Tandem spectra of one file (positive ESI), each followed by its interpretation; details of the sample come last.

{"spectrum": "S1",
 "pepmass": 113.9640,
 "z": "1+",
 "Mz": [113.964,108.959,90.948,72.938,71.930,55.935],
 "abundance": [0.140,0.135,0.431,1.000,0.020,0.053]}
Likely iron adduct ion: FeC2H4NO+. Elutes at 1.7 min.

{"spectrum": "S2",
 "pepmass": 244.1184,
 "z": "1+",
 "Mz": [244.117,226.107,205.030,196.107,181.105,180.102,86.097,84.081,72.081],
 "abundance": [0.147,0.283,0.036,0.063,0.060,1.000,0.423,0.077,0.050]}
Likely formula C11H17NO5 ([M+H]+, ion C11H18NO5+). Elutes at 1.7 min.
Fragment ions: 72.081: C4H10N+ | 84.081: C5H10N+ | 86.097: C5H12N+ | 180.102: C10H14NO2+ (loss of CH2O2 + H2O) | 244.117: C11H18NO5+ precursor

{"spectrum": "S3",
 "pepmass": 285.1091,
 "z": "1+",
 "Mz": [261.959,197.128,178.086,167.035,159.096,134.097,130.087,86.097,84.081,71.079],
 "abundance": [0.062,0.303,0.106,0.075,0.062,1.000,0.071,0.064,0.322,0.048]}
Low-mass fragments fit 130.087 C6H12NO2+, 86.097 C5H12N+, 84.081 C5H10N+. Often a marker: 84.081 (lysine or pipecolate immonium); isomers are possible. No confident formula. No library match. Elutes at 1.7 min.

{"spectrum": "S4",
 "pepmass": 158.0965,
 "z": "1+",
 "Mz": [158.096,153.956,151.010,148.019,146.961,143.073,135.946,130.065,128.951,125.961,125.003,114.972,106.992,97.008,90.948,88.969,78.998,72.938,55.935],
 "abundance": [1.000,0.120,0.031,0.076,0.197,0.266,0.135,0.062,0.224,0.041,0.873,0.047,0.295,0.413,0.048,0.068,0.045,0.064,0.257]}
Ion formula C11H12N+; adduct and structure open. May be an in-source fragment. Much of the strong signal is not assigned to this ion. Elutes at 1.8 min.

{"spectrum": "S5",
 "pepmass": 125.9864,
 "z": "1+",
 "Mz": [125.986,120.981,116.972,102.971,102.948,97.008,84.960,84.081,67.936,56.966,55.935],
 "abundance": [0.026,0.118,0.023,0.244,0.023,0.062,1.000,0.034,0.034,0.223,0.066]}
Likely calcium adduct ion: CaC3H4NO2+. Elutes at 1.8 min.

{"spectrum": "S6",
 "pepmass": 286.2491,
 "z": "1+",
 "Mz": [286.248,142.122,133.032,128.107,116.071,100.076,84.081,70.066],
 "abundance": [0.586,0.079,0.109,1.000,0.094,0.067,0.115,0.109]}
Likely formula C15H31N3O2 ([M+H]+, ion C15H32N3O2+). Elutes at 1.9 min.
Possible structures for C15H31N3O2 [M+H]+ (probability): CCCC(=O)NCCCCNCCCNC(=O)CCC (in silico), p=0.09 | CC(C)C(=O)NCCCCNCCCNC(=O)C(C)C (in silico), p=0.06 | not listed, p=0.85
Fragment ions: 70.066: C4H8N+ | 84.081: C5H10N+ | 100.076: C5H10NO+ | 116.071: C5H10NO2+ | 128.107: C7H14NO+ | 142.122: C8H16NO+ | 286.248: C15H32N3O2+ precursor

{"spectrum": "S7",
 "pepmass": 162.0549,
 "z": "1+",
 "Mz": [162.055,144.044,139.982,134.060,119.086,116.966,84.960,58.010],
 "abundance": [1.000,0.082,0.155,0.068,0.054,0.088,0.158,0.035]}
Ion formula C9H8NO2+; adduct and structure open. A better scan would help confirm this. Elutes at 1.9 min.

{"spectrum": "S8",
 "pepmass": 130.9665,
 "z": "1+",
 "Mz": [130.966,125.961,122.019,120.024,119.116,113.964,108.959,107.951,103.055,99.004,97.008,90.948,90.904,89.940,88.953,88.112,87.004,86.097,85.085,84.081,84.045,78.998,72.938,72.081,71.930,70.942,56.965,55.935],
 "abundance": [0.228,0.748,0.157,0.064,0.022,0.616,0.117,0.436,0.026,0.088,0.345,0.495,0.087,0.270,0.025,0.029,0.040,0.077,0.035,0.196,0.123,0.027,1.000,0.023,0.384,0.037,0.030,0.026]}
Reads as inorganic or metal-containing ion. Elutes at 1.9 min.

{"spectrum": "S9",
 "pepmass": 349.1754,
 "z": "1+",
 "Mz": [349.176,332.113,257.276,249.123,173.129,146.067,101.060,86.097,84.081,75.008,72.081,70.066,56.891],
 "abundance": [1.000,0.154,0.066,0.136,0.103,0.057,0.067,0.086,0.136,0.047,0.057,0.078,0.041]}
Ion formula probably C18H25N2O5+. A better scan would help confirm this. Elutes at 1.9 min.
Fragment ions: 70.066: C4H8N+ | 72.081: C4H10N+ | 75.008: C2H3O3+ | 84.081: C5H10N+ | 86.097: C5H12N+ | 101.060: C5H9O2+ | 173.129: C8H17N2O2+ | 249.123: C13H17N2O3+ | 349.176: C18H25N2O5+ precursor

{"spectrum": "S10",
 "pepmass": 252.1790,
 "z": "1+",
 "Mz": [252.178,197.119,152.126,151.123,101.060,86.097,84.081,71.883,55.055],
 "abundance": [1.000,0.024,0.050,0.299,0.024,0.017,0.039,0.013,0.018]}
Ion formula probably C14H23N2O2+. The selected precursor is its M+1 isotope peak. Elutes at 2.0 min.

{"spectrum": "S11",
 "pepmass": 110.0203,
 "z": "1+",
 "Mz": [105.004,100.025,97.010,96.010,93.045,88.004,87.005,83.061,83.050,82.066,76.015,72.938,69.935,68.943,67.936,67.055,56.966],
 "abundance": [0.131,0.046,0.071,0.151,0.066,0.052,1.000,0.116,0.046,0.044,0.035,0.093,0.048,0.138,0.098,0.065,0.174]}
Likely magnesium adduct ion: MgC2H4N3O+. A better scan would help confirm this. Elutes at 2.0 min.

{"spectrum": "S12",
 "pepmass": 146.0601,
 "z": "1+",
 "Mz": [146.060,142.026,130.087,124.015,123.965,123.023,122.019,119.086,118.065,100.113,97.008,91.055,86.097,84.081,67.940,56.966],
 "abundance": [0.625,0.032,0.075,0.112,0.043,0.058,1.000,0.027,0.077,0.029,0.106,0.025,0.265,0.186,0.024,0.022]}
Ion formula C9H8NO+; adduct and structure open. May be an in-source fragment. Much of the strong signal is not assigned to this ion. Elutes at 2.0 min.

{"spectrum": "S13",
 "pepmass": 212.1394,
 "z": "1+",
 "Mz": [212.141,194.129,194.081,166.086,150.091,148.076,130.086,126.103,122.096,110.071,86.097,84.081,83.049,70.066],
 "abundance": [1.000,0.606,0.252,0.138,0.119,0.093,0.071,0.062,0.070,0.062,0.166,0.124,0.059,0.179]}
Ion formula probably C10H18N3O2+. Another ion of the same compound would help confirm this. Elutes at 2.0 min.
Fragment ions: 70.066: C4H8N+ | 83.049: C5H7O+ | 84.081: C5H10N+ | 86.097: C5H12N+ | 110.071: C5H8N3+ | 122.096: C8H12N+ (loss of C2H6N2O2) | 126.103: C6H12N3+ (loss of C4H6O2) | 130.086: C6H12NO2+ (loss of C4H6N2) | 148.076: C9H10NO+ (loss of CH8N2O) | 150.091: C9H12NO+ (loss of CH6N2O) | 166.086: C9H12NO2+ (loss of CH6N2) | 194.129: C10H16N3O+ (loss of H2O) | 212.141: C10H18N3O2+ precursor

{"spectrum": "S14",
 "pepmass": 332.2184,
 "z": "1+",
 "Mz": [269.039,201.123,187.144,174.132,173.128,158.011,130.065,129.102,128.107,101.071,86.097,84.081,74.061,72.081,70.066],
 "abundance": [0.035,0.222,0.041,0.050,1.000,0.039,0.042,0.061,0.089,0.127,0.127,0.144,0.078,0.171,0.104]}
Likely formula C15H29N3O5 ([M+H]+, ion C15H30N3O5+). Elutes at 2.0 min.
Possible structures for C15H29N3O5 [M+H]+ (probability): Thr-Val-Leu, CC(C)CC(NC(=O)C(NC(=O)C(N)C(C)O)C(C)C)C(=O)O, p=0.20 | Thr-Val-Ile, CCC(C)C(NC(=O)C(NC(=O)C(N)C(C)O)C(C)C)C(=O)O, p=0.14 | not listed, p=0.66
Fragment ions: 70.066: C4H8N+ | 72.081: C4H10N+ | 74.061: C3H8NO+ | 84.081: C5H10N+ | 86.097: C5H12N+ | 101.071: C4H9N2O+ | 128.107: C7H14NO+ | 129.102: C6H13N2O+ | 130.065: C9H8N+ | 173.128: C8H17N2O2+ | 187.144: C9H19N2O2+ | 201.123: C9H17N2O3+

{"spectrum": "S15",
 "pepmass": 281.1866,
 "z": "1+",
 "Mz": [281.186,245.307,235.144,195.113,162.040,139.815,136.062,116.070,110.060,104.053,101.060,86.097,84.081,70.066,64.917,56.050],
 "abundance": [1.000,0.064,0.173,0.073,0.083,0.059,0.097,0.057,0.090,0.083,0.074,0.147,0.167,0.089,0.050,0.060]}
Ion formula probably C15H25N2O3+. A better scan would help confirm this. Elutes at 2.1 min.
Fragment ions: 56.050: C3H6N+ | 70.066: C4H8N+ | 84.081: C5H10N+ | 86.097: C5H12N+ | 101.060: C5H9O2+ | 110.060: C6H8NO+ | 116.070: C5H10NO2+ | 195.113: C10H15N2O2+ (loss of C5H10O) | 235.144: C13H19N2O2+ (loss of C2H6O) | 281.186: C15H25N2O3+ precursor

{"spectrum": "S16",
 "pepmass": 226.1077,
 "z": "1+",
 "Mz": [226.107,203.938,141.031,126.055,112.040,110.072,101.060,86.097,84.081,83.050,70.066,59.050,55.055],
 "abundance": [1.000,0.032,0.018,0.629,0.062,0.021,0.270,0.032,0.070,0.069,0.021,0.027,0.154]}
Ion formula probably C11H16NO4+. A better scan would help confirm this. Elutes at 2.1 min.
Fragment ions: 55.055: C4H7+ | 59.050: C3H7O+ | 83.050: C5H7O+ | 84.081: C5H10N+ | 86.097: C5H12N+ | 101.060: C5H9O2+ | 112.040: C5H6NO2+ | 126.055: C6H8NO2+ | 226.107: C11H16NO4+ precursor

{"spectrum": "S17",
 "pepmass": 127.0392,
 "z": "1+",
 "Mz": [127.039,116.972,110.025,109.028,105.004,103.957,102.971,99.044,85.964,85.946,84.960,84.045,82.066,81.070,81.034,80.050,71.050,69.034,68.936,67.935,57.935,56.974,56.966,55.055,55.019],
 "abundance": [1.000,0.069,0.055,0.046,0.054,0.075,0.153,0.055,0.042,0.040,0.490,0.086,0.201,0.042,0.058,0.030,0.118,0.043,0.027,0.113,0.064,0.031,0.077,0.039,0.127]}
Ion formula C6H7O3+; adduct and structure open. A better scan would help confirm this. Elutes at 2.1 min.

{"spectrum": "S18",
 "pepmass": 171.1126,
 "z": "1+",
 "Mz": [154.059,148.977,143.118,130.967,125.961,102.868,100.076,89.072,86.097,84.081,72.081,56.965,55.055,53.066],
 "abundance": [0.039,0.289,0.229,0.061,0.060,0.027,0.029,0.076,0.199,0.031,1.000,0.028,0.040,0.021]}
Likely formula C8H14N2O2 ([M+H]+, ion C8H15N2O2+). Elutes at 2.1 min.
Possible structures for C8H14N2O2 [M+H]+ (probability): 2-methyl-5-propan-2-yl-2,5-dihydropyrazine-3,6-diol, CC1N=C(O)C(C(C)C)N=C1O, p=0.10 | 3-(2-methylpropyl)piperazine-2,5-dione, CC(C)CC1NC(=O)CNC1=O, p=0.04 | not listed, p=0.86
Fragment ions: 72.081: C4H10N+ (loss of C4H5NO2) | 86.097: C5H12N+ (loss of C3H3NO2) | 89.072: C3H9N2O+ (loss of C5H6O) | 143.118: C7H15N2O+ (loss of CO)

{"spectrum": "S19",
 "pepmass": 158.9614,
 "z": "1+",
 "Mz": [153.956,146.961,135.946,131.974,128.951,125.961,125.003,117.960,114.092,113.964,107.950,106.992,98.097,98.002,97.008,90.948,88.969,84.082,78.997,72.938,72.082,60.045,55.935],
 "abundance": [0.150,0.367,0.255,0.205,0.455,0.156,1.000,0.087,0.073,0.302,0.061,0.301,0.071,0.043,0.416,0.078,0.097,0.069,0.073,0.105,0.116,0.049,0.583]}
Reads as inorganic or metal-containing ion. Elutes at 2.1 min.

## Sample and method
Sample origin: Rattus norvegicus
Acquired on: Q Exactive
Study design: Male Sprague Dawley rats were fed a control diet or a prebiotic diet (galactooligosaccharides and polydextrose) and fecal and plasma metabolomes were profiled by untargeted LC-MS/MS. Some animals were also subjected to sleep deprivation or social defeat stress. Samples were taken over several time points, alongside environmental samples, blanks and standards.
Latitude and longitude as deposited: 42.06 N, 87.67 W
Extract: methanol-water methanol-water (1:1)
Method: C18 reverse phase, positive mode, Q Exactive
Treatment: control diet
Material: feces
Time: time point 1
Strain: Sprague Dawley
Data set: ONR Primary - Stool and Plasma
Keywords: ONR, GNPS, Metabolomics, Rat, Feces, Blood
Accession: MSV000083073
